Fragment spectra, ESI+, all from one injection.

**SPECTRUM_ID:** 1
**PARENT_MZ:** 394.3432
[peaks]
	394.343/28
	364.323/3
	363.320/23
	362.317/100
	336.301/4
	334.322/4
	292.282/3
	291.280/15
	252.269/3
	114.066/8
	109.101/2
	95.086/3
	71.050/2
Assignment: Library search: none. Ranked ion formulas (unconfirmed): C23H44N3O2+ (78% of fragment height). Top candidate: [M+H]+ of C23H43N3O2. Assuming C23H44N3O2+: peaks explained: 362.317 C22H40N3O+, 291.280 C19H35N2+, 114.066 C4H8N3O+. Mass differences fit CH4O to 362.317. RT = 8.1 min

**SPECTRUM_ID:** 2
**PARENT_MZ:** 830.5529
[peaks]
	830.551/39 C42H82NNaO11P+ (precursor)
	829.037/2
	828.535/2
	816.578/3
	812.536/4
	772.480/13
	771.568/3
	771.477/29 C39H73NaO11P+
	652.357/3
	649.491/2
	648.487/12
	647.486/29
	185.079/3
	184.074/100
Assignment: Tentative composition C42H82NNaO11P+. RT = 8.1 min

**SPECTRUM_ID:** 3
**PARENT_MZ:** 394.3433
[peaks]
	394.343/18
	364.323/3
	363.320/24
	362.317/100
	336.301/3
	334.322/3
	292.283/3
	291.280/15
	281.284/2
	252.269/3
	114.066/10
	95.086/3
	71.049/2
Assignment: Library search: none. Ranked ion formulas (unconfirmed): C23H44N3O2+ (79% of fragment height). Top candidate: [M+H]+ of C23H43N3O2. Assuming C23H44N3O2+: fragments: 362.317 C22H40N3O+, 291.280 C19H35N2+, 114.066 C4H8N3O+. Mass differences fit CH4O to 362.317. RT = 8.2 min

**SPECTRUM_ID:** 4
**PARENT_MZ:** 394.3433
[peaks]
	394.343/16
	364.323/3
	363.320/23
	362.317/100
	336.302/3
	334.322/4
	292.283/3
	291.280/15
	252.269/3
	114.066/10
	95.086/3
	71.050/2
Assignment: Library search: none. Ranked ion formulas (unconfirmed): C23H44N3O2+ (79% of fragment height). Top candidate: [M+H]+ of C23H43N3O2. Assuming C23H44N3O2+: peaks explained: 362.317 C22H40N3O+, 291.280 C19H35N2+, 114.066 C4H8N3O+. Mass differences fit CH4O to 362.317. RT = 8.2 min

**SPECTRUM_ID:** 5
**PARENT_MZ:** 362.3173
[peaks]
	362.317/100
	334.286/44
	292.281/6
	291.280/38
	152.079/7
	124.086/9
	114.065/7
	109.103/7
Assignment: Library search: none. Ranked ion formulas (unconfirmed): C22H40N3O+ (49% of fragment height). Mass differences fit C2H4 to 334.286. RT = 8.2 min

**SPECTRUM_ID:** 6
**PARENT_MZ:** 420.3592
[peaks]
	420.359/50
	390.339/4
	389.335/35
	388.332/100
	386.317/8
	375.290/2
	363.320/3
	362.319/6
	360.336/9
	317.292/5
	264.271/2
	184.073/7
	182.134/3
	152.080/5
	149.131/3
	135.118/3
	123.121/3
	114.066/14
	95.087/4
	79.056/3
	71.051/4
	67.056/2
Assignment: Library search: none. No confident formula. Mass differences fit CH4O to 388.332. Low-mass fragments fit 114.066 C4H8N3O+. RT = 8.3 min

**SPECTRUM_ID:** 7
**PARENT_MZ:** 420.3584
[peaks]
	420.359/32 C25H46N3O2+ (precursor)
	390.337/4
	389.336/31
	388.333/100 C24H42N3O+
	387.326/2
	386.319/4
	362.318/3
	360.335/2
	317.295/5 C21H37N2+
	184.073/7
	155.009/2
	140.082/3
	121.101/2
	114.066/6 C4H8N3O+
	107.085/2
	95.084/3
	86.097/3
Assignment: Tentative composition C25H46N3O2+. RT = 8.3 min

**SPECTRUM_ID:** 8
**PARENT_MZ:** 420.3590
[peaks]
	420.358/25 C25H46N3O2+ (precursor)
	390.336/4
	389.336/29
	388.333/100 C24H42N3O+
	362.318/2
	360.338/4 C23H42N3+
	318.296/2
	317.296/5 C21H37N2+
	278.285/2
	135.117/2
	128.082/2
	114.066/9 C4H8N3O+
	109.101/2
	95.086/3
	81.070/2
Assignment: Tentative composition C25H46N3O2+. RT = 8.4 min

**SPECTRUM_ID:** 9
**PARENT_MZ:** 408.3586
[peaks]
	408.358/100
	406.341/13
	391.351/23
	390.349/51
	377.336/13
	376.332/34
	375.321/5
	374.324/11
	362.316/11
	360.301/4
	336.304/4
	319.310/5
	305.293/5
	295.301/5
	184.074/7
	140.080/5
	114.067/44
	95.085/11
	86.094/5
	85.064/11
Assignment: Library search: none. No confident formula. Mass differences fit CH4O to 376.332, C2H6O to 362.316. Low-mass fragments fit 95.085 C7H11+. RT = 8.4 min

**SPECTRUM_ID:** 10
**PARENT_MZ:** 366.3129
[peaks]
	366.310/27 C21H40N3O2+ (precursor)
	335.286/18
	334.285/100 C20H36N3O+
	306.285/6
	263.250/13
	114.066/16 C4H8N3O+
	95.086/8 C7H11+
Assignment: Tentative composition C21H40N3O2+. RT = 8.4 min

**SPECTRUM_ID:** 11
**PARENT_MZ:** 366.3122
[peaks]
	366.310/19 C21H40N3O2+ (precursor)
	364.372/7
	363.372/8
	336.298/8
	335.292/10
	334.285/100 C20H36N3O+
	324.327/4
	308.268/5 C18H34N3O+
	307.148/4
	306.291/5 C19H36N3+
	263.247/16
	253.255/5
	224.237/5 C15H30N+
	123.055/5 C6H7N2O+
	114.067/4
	95.088/7
Assignment: Tentative composition C21H40N3O2+. RT = 8.5 min

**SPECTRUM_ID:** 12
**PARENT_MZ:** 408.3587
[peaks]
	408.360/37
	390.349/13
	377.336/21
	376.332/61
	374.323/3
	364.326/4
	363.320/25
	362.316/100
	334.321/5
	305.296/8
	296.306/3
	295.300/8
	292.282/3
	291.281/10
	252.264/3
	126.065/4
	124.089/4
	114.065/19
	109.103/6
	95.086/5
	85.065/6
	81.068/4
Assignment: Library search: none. Ranked ion formulas (unconfirmed): C24H46N3O2+ (52% of fragment height). Top candidate: [M+H]+ of C24H45N3O2. Assuming C24H46N3O2+: assigned ions: 376.332 C23H42N3O+, 362.316 C22H40N3O+, 334.321 C21H40N3+, 295.300 C20H39O+, 291.281 C19H35N2+, 95.086 C7H11+, 85.065 C5H9O+. Mass differences fit CH4O to 376.332, C2H6O to 362.316. RT = 8.6 min

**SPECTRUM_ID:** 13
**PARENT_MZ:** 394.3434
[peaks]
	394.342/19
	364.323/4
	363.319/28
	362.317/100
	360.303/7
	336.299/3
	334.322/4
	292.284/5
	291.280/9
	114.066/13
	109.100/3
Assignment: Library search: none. Ranked ion formulas (unconfirmed): C23H44N3O2+ (48% of fragment height). Mass differences fit CH4O to 362.317. Low-mass fragments fit 114.066 C4H8N3O+. RT = 8.7 min

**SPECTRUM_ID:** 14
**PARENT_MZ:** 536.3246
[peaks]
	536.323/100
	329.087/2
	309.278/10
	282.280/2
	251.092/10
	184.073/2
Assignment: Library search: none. Ranked ion formulas (unconfirmed): C26H50NO8S+ (87% of fragment height). RT = 8.8 min

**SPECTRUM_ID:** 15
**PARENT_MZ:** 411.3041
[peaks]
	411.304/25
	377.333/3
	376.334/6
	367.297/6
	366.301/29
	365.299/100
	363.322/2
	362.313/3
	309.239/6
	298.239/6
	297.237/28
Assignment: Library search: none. Ranked ion formulas (unconfirmed): C23H43N2O2S+ (40% of fragment height). Mass differences fit CH2O2 to 365.299. RT = 8.9 min

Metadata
Source given for the study: food metagenome
Acquired on: maXis
Preparation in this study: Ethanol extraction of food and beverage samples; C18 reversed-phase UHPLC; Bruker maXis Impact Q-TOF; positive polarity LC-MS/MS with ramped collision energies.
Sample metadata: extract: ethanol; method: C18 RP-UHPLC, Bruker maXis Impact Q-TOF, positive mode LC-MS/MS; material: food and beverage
Title: Global Foodomics dataset 3500
Tags: food
